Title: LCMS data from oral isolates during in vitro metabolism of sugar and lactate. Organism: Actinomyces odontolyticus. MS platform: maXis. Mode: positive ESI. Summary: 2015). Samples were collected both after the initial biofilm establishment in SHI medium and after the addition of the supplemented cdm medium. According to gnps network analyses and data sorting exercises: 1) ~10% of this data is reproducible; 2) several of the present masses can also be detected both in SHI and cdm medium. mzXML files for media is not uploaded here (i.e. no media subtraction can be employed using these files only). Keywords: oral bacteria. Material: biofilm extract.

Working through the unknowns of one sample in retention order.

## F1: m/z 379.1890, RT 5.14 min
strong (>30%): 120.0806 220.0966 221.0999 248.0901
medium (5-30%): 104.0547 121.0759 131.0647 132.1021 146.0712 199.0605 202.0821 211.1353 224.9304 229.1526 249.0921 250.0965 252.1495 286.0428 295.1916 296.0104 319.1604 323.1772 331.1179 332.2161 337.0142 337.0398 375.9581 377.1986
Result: Candidate ion formulas, none certain: C19H27N2O6+ 0.10. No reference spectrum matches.

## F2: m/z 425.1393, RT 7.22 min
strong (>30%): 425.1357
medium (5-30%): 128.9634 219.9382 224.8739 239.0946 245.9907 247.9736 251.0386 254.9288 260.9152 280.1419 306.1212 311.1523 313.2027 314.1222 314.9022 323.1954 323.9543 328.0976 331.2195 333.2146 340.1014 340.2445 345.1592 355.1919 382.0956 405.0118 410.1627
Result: Best ion formula, uncertain: C22H26KO6+. Another ion of the same compound would help confirm this.

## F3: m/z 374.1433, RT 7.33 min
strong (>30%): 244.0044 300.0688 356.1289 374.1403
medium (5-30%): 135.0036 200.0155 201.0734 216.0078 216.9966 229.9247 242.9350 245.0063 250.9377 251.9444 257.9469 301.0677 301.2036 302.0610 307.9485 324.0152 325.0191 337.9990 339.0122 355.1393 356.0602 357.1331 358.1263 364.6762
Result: Precursor loses H2O to 356.1289. Candidate ion formulas, none certain: C20H21FNO5+ 0.08. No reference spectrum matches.

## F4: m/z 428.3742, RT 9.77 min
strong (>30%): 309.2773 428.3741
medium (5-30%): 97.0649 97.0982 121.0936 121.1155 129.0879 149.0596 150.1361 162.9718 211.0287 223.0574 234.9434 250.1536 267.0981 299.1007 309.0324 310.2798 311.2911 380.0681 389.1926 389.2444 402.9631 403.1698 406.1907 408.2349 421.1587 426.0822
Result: Best ion formula, uncertain: C25H50NO4+.

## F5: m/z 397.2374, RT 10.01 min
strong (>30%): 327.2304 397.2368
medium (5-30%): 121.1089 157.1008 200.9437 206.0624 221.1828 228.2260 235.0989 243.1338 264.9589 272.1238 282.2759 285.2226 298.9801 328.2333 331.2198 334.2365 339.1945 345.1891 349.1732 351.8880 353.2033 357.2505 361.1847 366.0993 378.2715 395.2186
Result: No formula scored well. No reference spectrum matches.

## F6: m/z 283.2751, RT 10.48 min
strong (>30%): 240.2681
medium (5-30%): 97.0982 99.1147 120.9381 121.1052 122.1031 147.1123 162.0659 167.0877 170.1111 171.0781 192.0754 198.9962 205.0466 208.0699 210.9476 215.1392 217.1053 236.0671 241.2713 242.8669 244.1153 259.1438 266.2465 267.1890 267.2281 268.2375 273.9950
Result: Best ion formula, uncertain: C17H35N2O+. Some main peaks are unassigned, so the spectrum may be mixed.

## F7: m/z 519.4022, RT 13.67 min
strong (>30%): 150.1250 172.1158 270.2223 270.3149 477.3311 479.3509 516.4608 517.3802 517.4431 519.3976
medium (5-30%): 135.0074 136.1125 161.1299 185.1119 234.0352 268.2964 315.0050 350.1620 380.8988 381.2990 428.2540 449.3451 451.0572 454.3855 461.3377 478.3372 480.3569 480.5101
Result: Low-mass fragments fit 136.1125 C9H14N+. No formula scored well. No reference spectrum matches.
